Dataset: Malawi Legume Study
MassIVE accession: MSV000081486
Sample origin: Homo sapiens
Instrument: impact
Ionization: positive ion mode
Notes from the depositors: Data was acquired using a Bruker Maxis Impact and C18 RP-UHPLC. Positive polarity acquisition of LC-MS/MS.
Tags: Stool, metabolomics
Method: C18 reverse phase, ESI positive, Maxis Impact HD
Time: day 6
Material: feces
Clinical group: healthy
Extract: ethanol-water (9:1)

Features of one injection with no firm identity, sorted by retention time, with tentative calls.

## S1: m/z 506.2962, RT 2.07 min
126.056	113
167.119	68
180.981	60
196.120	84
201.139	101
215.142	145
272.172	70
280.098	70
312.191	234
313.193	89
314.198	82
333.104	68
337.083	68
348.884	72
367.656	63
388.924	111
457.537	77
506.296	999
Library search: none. No formula scored well. Fragments with one fitting formula: 167.119 C9H15N2O+, 126.056 C6H8NO2+.

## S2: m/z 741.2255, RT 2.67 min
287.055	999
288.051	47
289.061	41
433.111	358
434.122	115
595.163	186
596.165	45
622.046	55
Ion C33H41O19+, likely [M+H]+ of C33H40O19; structure open. Class: Flavonoids.
Peaks:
595.163 C27H31O15+ loss of C6H10O4
434.122 C21H22O10+•
433.111 C21H21O10+
287.055 C15H11O6+
Possible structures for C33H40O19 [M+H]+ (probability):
CC1OC(Oc2c(-c3ccc(O)cc3)oc3cc(OC4OC(CO)C(O)C(O)C4OC4OC(C)C(O)C(O)C4O)cc(O)c3c2=O)C(O)C(O)C1O: 0.12
not listed: 0.88

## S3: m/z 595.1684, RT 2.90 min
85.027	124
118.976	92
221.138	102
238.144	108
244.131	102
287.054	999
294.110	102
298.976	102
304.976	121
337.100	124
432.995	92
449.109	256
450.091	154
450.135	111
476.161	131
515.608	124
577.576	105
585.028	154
Tentative composition C27H31O15+. Class: Flavonoids.
Peaks:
450.135 C18H26O13+•
449.109 C21H21O11+ loss of C6H10O4
304.976 C9H5O12+
294.110 C15H18O6+•
287.054 C15H11O6+
221.138 C10H21O5+
Possible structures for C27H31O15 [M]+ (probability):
Cyanidin-3-O-rutinoside, CC1OC(OCC2OC(Oc3cc4c(O)cc(O)cc4[o+]c3-c3ccc(O)c(O)c3)C(O)C(O)C2O)C(O)C(O)C1O: 0.26
not listed: 0.74

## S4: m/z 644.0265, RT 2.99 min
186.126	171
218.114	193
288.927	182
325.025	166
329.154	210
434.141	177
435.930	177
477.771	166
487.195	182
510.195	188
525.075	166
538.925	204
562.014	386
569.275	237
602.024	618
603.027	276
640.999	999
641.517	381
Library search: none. No formula scored well.

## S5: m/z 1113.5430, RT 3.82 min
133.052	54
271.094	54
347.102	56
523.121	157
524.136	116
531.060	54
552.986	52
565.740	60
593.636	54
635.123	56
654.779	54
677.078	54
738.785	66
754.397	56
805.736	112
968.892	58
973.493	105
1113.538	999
Tentative composition C53H86NaO23+.

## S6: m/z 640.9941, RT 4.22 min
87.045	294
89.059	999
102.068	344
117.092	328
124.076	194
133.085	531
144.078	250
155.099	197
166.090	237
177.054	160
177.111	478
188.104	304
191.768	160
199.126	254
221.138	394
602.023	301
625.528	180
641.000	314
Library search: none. No formula scored well. Fragments with one fitting formula: 124.076 C7H10NO+, 89.059 C4H9O2+. Commonly read as 89.059 (polyethylene glycol unit), though other structures fit.

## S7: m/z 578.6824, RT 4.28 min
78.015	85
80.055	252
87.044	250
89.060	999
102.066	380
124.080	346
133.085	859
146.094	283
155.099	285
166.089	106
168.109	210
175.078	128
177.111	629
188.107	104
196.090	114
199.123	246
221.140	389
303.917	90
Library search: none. No formula scored well. Fragments with one fitting formula: 89.060 C4H9O2+, 87.044 C4H7O2+. Commonly read as 89.060 (polyethylene glycol unit), though other structures fit.

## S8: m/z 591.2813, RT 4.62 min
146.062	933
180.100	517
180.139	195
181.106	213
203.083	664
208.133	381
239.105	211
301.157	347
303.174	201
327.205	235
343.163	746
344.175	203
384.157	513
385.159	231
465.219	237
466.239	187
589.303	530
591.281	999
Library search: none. No formula scored well.

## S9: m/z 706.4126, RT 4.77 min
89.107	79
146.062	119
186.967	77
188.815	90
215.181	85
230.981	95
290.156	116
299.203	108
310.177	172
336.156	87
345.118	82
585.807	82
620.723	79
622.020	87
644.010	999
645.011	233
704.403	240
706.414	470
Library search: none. No formula scored well. Fragments with one fitting formula: 89.107 C4H13N2+.

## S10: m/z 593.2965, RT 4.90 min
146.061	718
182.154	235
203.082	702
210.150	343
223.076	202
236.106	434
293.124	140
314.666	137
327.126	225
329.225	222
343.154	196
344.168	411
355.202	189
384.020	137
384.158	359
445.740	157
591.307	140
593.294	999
Tentative composition C32H41N4O7+. This scan alone may not settle the call.
Peaks:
593.294 C32H41N4O7+ precursor
384.158 C25H22NO3+
355.202 C21H27N2O3+
344.168 C14H24N4O6+•
329.225 C25H29+
293.124 C13H17N4O4+
236.106 C16H14NO+
223.076 C15H11O2+
210.150 C12H20NO2+
203.082 C11H11N2O2+
182.154 C11H20NO+
146.061 C9H8NO+

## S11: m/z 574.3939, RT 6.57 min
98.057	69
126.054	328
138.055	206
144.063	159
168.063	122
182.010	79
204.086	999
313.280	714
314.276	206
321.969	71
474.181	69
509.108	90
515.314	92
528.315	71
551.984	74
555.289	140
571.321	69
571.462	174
Tentative composition C30H56NO9+.
Peaks:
204.086 C8H14NO5+
138.055 C7H8NO2+
126.054 C6H8NO2+
Possible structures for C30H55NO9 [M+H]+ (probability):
CCCCCCCCC=CCCCCCCCC(=O)OCC(C)(O)COC1OC(CO)C(O)C(O)C1NC(C)=O: 0.15
not listed: 0.85

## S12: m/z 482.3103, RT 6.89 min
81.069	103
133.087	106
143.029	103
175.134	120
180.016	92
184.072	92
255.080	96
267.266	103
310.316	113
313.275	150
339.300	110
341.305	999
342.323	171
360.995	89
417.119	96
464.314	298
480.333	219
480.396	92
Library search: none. No formula scored well. Fragments with one fitting formula: 133.087 C6H13O3+, 81.069 C6H9+.

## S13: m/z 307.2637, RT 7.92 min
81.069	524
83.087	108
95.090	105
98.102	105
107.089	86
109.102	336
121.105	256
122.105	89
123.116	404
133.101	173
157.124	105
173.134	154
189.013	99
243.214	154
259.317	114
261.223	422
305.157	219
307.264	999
Composition C20H35O2+; not identified further.

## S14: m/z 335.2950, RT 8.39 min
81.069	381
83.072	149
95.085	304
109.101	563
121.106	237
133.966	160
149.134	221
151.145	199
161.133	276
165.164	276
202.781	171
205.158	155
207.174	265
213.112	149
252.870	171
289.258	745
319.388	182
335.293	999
Tentative composition C22H39O2+.

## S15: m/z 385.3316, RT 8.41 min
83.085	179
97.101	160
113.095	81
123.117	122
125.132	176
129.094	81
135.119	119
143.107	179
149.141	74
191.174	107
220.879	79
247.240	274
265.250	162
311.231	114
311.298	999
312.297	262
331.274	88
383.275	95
Tentative composition C23H45O4+.

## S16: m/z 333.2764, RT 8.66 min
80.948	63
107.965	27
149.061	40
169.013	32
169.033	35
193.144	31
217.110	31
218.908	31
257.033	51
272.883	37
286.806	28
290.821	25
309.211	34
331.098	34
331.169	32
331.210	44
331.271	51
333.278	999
Composition C20H38NaO2+; not identified further. Another ion of the same compound would help confirm this.

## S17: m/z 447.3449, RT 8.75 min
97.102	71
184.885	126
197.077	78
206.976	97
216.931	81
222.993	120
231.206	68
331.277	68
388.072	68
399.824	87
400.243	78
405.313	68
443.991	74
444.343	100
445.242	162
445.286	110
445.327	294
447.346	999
Tentative composition C28H47O4+. This scan alone may not settle the call.

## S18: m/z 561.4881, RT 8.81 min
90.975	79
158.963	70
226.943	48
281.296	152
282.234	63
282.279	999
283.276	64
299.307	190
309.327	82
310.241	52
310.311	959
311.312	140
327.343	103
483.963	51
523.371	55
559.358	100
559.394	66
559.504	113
Tentative composition C36H65O4+. This scan alone may not settle the call. Much of the strong signal is not assigned to this ion.
